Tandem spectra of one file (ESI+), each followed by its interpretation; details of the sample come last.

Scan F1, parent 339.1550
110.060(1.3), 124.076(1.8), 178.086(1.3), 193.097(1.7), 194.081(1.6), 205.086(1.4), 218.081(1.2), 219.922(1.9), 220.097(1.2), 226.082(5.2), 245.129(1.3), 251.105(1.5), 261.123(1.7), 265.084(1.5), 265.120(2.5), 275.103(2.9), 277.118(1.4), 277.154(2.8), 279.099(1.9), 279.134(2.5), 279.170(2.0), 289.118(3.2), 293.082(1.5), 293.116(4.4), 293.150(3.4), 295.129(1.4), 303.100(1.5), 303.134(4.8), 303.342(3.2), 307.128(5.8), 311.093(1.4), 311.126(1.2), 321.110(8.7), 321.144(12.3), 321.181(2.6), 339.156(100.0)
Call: The ion is C16H23N2O6+. Another ion of the same compound would help confirm this. tR 238 s.

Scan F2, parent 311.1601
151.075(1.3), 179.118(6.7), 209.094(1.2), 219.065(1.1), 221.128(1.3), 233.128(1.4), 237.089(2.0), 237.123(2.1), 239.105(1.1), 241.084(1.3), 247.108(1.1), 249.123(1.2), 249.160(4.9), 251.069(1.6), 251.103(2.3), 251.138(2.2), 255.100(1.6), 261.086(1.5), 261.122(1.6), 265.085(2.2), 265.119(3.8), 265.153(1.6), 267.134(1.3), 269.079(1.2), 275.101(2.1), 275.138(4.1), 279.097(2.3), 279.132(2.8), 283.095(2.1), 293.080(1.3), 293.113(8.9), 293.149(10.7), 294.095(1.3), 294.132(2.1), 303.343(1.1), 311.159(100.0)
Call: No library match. No confident formula. Precursor loses C2H6O to 265.119, C5H8O4 to 179.118. tR 238 s.

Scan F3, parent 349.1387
145.101(1.8) "C11H13+", 147.081(1.5) "C10H11O+", 157.101(1.5) "C12H13+ (C5H8N2O6 lost)", 187.112(1.3) "C13H15O+ (C4H6N2O5 lost)", 189.054(1.3) "C11H9O3+ (C6H12N2O3 lost)", 205.097(1.6) "C11H13N2O2+ (C6H8O4 lost)", 215.070(1.4) "C13H11O3+ (C4H10N2O3 lost)", 215.107(1.7) "C14H15O2+ (C3H6N2O4 lost)", 220.232(2.4), 229.086(1.8) "C14H13O3+ (C3H8N2O3 lost)", 243.101(1.7), 257.093(1.3) "C14H13N2O3+ (C3H8O3 lost)", 257.117(1.5), 258.112(1.3), 259.144(1.3) "C15H19N2O2+ (C2H2O4 lost)", 260.129(1.4) "C15H18NO3+ (C2H3NO3 lost)", 261.075(1.3), 275.103(3.1) "C14H15N2O4+ (C3H6O2 lost)", 286.108(1.9) "C16H16NO4+ (CH5NO2 lost)", 287.140(2.5) "C16H19N2O3+ (CH2O3 lost)", 289.120(4.3) "C15H17N2O4+ (C2H4O2 lost)", 303.083(1.3), 303.099(2.7) "C15H15N2O5+ (C2H6O lost)", 303.136(6.1) "C16H19N2O4+ (CH2O2 lost)", 303.331(1.7), 304.117(2.0), 305.150(2.5) "C16H21N2O4+ (CO2 lost)", 307.130(1.4) "C15H19N2O5+ (C2H2O lost)", 313.118(1.9) "C17H17N2O4+ (2 H2O lost)", 317.113(3.4), 321.110(2.1) "C15H17N2O6+ (C2H4 lost)", 331.092(3.7), 331.130(12.4) "C17H19N2O5+ (H2O lost)", 331.166(3.2), 332.113(3.0) "C17H18NO6+ (NH3 lost)", 349.140(100.0) "C17H21N2O6+ precursor"
Call: Ion formula probably C17H21N2O6+. A better scan would help confirm this. (p = 0.86). tR 241 s.

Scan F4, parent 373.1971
58.066(0.7), 115.034(0.7), 183.124(1.3), 187.075(0.8), 211.076(0.9), 211.112(0.7), 213.089(1.0), 215.070(0.7), 225.091(0.9), 227.106(0.7), 237.091(0.7), 241.086(0.9), 243.101(0.8), 244.105(2.4), 255.101(0.9), 257.114(1.7) "C11H17N2O5+ (C6H12O2 lost)", 269.080(0.9), 277.952(0.7), 281.081(1.7), 285.115(0.8), 285.145(25.2) "C13H21N2O5+ (C4H8O2 lost)", 298.150(0.9), 299.090(1.0), 299.160(2.8), 303.327(0.9), 303.346(1.1), 309.111(0.9), 327.086(1.3), 327.122(1.0), 327.155(1.1) "C15H23N2O6+ (C2H6O lost)", 329.151(0.7), 337.176(0.8), 355.081(0.9), 355.131(1.0), 358.173(12.3) "C16H26N2O7+•", 373.197(100.0) "C17H29N2O7+ precursor"
Call: C17H29N2O7+; most likely C17H28N2O7 as [M+H]+. No structure assigned. Class: Carboxylic acids and derivatives. (p = 0.89). tR 244 s.

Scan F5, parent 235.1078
57.070(1.6) "C4H9+ (C8H6N2O3 lost)", 119.085(2.5) "C9H11+ (C3H4N2O3 lost)", 130.065(4.6) "C9H8N+ (C3H7NO3 lost)", 136.075(2.7) "C8H10NO+ (C4H5NO2 lost)", 147.081(3.2) "C10H11O+ (C2H4N2O2 lost)", 157.075(2.7), 158.060(8.9) "C10H8NO+ (C2H7NO2 lost)", 161.060(3.1) "C10H9O2+ (C2H6N2O lost)", 161.096(4.2) "C11H13O+ (CH2N2O2 lost)", 164.106(1.7), 175.087(36.8) "C10H11N2O+ (C2H4O2 lost)", 179.107(5.0) "C11H15O2+ (CN2O lost)", 189.054(3.4), 189.064(1.6), 189.090(6.9), 189.101(2.0), 189.128(1.5), 190.086(2.7), 190.122(2.5), 191.117(2.1), 193.060(1.6), 193.085(1.7), 193.096(3.6), 203.081(3.7), 207.065(2.2), 207.076(1.8) "C10H11N2O3+ (C2H4 lost)", 207.101(2.9), 207.112(4.8), 217.048(1.9), 217.060(1.7), 217.085(4.3), 217.097(18.4), 217.133(6.8), 218.081(4.9) "C12H12NO3+ (NH3 lost)", 219.114(2.1), 235.107(100.0) "C12H15N2O3+ precursor"
Call: The ion is C12H15N2O3+. A better scan would help confirm this. (p = 0.98). tR 250 s.

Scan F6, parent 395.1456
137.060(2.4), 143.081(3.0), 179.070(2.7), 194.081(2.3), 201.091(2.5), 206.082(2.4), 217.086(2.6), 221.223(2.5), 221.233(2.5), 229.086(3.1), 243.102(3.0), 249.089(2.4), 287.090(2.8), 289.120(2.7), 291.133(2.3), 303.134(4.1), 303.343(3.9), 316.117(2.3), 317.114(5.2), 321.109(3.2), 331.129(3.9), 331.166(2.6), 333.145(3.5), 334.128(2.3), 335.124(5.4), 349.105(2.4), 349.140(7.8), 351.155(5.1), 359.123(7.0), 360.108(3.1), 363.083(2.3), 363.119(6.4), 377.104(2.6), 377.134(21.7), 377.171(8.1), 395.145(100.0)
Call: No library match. No confident formula. Precursor loses C2H6O to 349.105, C6H10O4 to 249.089. tR 253 s.

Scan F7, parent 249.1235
131.086(0.8) "C10H11+ (C3H6N2O3 lost)", 133.101(0.8) "C10H13+ (C3H4N2O3 lost)", 135.080(0.8) "C9H11O+ (C4H6N2O2 lost)", 147.080(0.8) "C10H11O+ (C3H6N2O2 lost)", 159.081(0.9) "C11H11O+ (C2H6N2O2 lost)", 160.076(0.7) "C10H10NO+ (C3H7NO2 lost)", 161.060(0.7) "C10H9O2+ (C3H8N2O lost)", 161.079(0.6), 161.096(1.2) "C11H13O+ (C2H4N2O2 lost)", 175.075(2.0) "C11H11O2+ (C2H6N2O lost)", 175.112(0.9) "C12H15O+ (CH2N2O2 lost)", 189.054(1.4) "C11H9O3+ (C2H8N2 lost)", 189.066(1.0) "C10H9N2O2+ (C3H8O lost)", 189.091(1.5) "C12H13O2+ (CH4N2O lost)", 189.102(1.6) "C11H13N2O+ (C2H4O2 lost)", 203.070(2.8) "C12H11O3+ (CH6N2 lost)", 203.081(1.2) "C11H11N2O2+ (C2H6O lost)", 203.106(2.3), 203.118(3.5) "C12H15N2O+ (CH2O2 lost)", 204.066(0.9) "C11H10NO3+ (C2H7N lost)", 204.102(1.3) "C12H14NO2+ (CH3NO lost)", 205.097(1.6) "C11H13N2O2+ (C2H4O lost)", 205.133(1.5) "C12H17N2O+ (CO2 lost)", 207.065(0.7), 207.077(0.7) "C10H11N2O3+ (C3H6 lost)", 207.113(0.7) "C11H15N2O2+ (C2H2O lost)", 217.097(1.8) "C12H13N2O2+ (CH4O lost)", 221.080(0.9), 221.093(1.2) "C11H13N2O3+ (C2H4 lost)", 221.117(0.8), 221.129(2.0) "C12H17N2O2+ (CO lost)", 231.065(1.5), 231.077(1.4), 231.113(15.9) "C13H15N2O2+ (H2O lost)", 232.097(1.2) "C13H14NO3+ (NH3 lost)", 249.123(100.0) "C13H17N2O3+ precursor"
Call: C13H17N2O3+; most likely C13H16N2O3 as [M+H]+. No structure assigned. (p = 0.73). tR 254 s.

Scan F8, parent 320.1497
70.066(0.5), 96.081(0.7), 130.086(0.5), 188.107(0.6), 195.117(0.5), 200.107(0.5), 202.123(3.3) "C13H16NO+ (C4H6O4 lost)", 202.159(1.9), 214.086(0.9), 216.102(0.8), 219.117(0.8), 228.101(0.6), 228.139(0.6), 230.118(2.1) "C14H16NO2+ (C3H6O3 lost)", 230.154(37.6) "C15H20NO+ (C2H2O4 lost)", 232.097(0.7), 240.138(2.8) "C16H18NO+ (CH4O4 lost)", 246.111(1.1), 246.149(4.2) "C15H20NO2+ (C2H2O3 lost)", 248.128(2.0), 256.133(1.1), 258.149(18.1) "C16H20NO2+ (CH2O3 lost)", 260.091(0.9), 260.128(0.9), 274.106(1.7), 274.141(1.3), 275.139(0.5), 276.159(8.1), 292.116(1.1), 302.102(1.3), 302.120(1.6), 302.136(3.2), 302.174(1.1), 303.134(1.0), 303.328(0.8), 320.149(100.0) "C17H22NO5+ precursor"
Call: C17H22NO5+; most likely C17H21NO5 as [M+H]+. No structure assigned. (p = 0.86). tR 259 s.

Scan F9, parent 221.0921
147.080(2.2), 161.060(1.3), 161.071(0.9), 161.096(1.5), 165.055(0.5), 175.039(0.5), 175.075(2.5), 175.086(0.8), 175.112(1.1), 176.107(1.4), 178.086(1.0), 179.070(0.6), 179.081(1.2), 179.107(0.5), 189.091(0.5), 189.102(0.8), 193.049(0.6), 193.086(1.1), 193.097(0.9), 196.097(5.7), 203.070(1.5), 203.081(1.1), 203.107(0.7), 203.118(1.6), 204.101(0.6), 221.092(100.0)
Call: Ion formula probably C11H13N2O3+. tR 261 s.

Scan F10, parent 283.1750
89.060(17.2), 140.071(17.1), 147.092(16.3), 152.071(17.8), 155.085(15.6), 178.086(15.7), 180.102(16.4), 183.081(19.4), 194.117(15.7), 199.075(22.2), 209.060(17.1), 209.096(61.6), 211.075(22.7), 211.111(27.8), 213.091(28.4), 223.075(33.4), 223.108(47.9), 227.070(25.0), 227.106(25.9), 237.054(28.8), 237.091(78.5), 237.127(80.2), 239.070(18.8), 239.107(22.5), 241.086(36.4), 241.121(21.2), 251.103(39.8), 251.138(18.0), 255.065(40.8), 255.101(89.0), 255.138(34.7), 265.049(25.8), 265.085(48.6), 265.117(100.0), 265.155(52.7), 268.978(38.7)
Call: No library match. No confident formula. Fragments with one fitting formula: 147.092 C9H11N2+, 89.060 C4H9O2+. Commonly read as 89.060 (polyethylene glycol unit), though other structures fit. tR 267 s.

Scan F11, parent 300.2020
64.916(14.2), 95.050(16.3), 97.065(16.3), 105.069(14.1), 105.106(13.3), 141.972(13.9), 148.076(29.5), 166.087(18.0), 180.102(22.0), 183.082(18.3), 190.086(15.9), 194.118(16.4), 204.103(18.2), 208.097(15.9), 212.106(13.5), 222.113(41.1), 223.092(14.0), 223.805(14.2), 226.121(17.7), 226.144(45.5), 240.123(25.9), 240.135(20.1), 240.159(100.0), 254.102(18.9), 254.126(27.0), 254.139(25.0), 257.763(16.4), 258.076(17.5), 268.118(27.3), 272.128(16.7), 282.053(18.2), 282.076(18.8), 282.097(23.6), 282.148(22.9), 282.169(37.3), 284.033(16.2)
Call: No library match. No confident formula. Fragments with one fitting formula: 97.065 C6H9O+, 95.050 C6H7O+. tR 271 s.

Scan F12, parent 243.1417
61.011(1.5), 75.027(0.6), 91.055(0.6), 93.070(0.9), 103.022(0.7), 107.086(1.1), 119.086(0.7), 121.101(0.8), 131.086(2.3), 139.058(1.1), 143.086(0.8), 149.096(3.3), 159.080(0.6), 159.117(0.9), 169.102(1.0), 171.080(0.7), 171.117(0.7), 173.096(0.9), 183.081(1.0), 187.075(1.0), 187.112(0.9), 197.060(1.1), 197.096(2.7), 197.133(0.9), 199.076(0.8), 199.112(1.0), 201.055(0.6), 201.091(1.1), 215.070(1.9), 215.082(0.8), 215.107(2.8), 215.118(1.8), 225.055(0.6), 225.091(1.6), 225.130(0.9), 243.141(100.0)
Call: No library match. No confident formula. Fragments with one fitting formula: 121.101 C9H13+, 107.086 C8H11+, 93.070 C7H9+. tR 276 s.

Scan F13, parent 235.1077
130.065(4.9) "C9H8N+ (C3H7NO3 lost)", 132.044(2.0), 133.101(2.3), 143.118(3.1), 147.056(3.3) "C8H7N2O+ (C4H8O2 lost)", 147.080(4.2) "C10H11O+ (C2H4N2O2 lost)", 157.076(3.2) "C10H9N2+ (C2H6O3 lost)", 158.060(13.2) "C10H8NO+ (C2H7NO2 lost)", 161.060(3.8) "C10H9O2+ (C2H6N2O lost)", 161.096(5.7) "C11H13O+ (CH2N2O2 lost)", 175.087(56.7) "C10H11N2O+ (C2H4O2 lost)", 175.111(2.8), 179.106(5.3) "C11H15O2+ (CN2O lost)", 186.054(2.2), 189.054(4.1), 189.090(9.6), 189.101(3.7), 190.086(3.1) "C11H12NO2+ (CH3NO lost)", 190.122(2.3), 191.069(2.6), 191.106(2.3), 193.085(2.5), 193.096(4.0), 199.181(4.6), 203.081(2.5), 207.064(3.4), 207.077(3.2) "C10H11N2O3+ (C2H4 lost)", 207.101(2.8), 207.113(4.5) "C11H15N2O2+ (CO lost)", 217.048(2.2), 217.085(5.6), 217.096(10.4), 217.105(3.9), 217.133(12.8), 218.081(5.4) "C12H12NO3+ (NH3 lost)", 235.107(100.0) "C12H15N2O3+ precursor"
Call: C12H15N2O3+; most likely C12H14N2O3 as [M+H]+. No structure assigned. (p = 0.81). tR 276 s.

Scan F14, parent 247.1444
131.086(1.1) "C10H11+ (C4H8N2O2 lost)", 145.065(1.0) "C10H9O+ (C4H10N2O lost)", 145.101(0.8) "C11H13+ (C3H6N2O2 lost)", 157.101(1.5) "C12H13+ (C2H6N2O2 lost)", 159.081(2.0) "C11H11O+ (C3H8N2O lost)", 173.060(1.2) "C11H9O2+ (C3H10N2 lost)", 173.096(2.7) "C12H13O+ (C2H6N2O lost)", 175.075(0.9) "C11H11O2+ (C3H8N2 lost)", 175.112(0.9) "C12H15O+ (C2H4N2O lost)", 187.075(2.7) "C12H11O2+ (C2H8N2 lost)", 187.086(1.7) "C11H11N2O+ (C3H8O lost)", 187.112(1.2) "C13H15O+ (CH4N2O lost)", 188.094(0.9), 191.071(1.0), 201.054(1.6), 201.091(5.2) "C13H13O2+ (CH6N2 lost)", 201.127(1.2), 202.086(1.3) "C12H12NO2+ (C2H7N lost)", 202.123(1.3) "C13H16NO+ (CH3NO lost)", 203.106(1.1) "C13H15O2+ (CH4N2 lost)", 203.118(1.7) "C12H15N2O+ (C2H4O lost)", 203.154(1.2) "C13H19N2+ (CO2 lost)", 205.086(1.3), 205.097(1.2) "C11H13N2O2+ (C3H6 lost)", 219.065(1.2), 219.077(1.0), 219.101(2.0), 219.113(1.7) "C12H15N2O2+ (C2H4 lost)", 219.149(9.3) "C13H19N2O+ (CO lost)", 229.086(1.9), 229.097(1.8), 229.106(1.8), 229.122(1.0), 229.134(2.6) "C14H17N2O+ (H2O lost)", 230.118(0.9) "C14H16NO2+ (NH3 lost)", 247.144(100.0) "C14H19N2O2+ precursor"
Call: Ion formula probably C14H19N2O2+. (p = 0.52). tR 285 s.

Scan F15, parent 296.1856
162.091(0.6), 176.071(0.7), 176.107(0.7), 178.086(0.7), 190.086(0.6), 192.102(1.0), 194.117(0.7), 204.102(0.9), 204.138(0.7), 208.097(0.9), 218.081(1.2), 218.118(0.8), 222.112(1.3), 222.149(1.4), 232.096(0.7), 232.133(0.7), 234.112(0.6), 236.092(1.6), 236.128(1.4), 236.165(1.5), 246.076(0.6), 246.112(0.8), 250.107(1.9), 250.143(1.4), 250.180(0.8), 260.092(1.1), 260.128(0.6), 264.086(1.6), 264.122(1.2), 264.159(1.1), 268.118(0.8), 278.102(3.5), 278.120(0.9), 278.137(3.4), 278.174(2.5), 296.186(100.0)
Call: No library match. No confident formula. Precursor loses CH2O2 to 250.180, C2H4O2 to 236.165. tR 286 s.

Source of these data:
Listed for the study as a whole: Synechococcus, environmental samples
Mass spectrometer: Orbitrap QExactive HF
Preparation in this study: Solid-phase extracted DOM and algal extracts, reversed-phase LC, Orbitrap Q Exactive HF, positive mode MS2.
Sample: material: mixture of algal extract and marine DOM
Study: DOM Interlab-LCMS 2021 - lab15
Keywords: DOM, Interlab Study
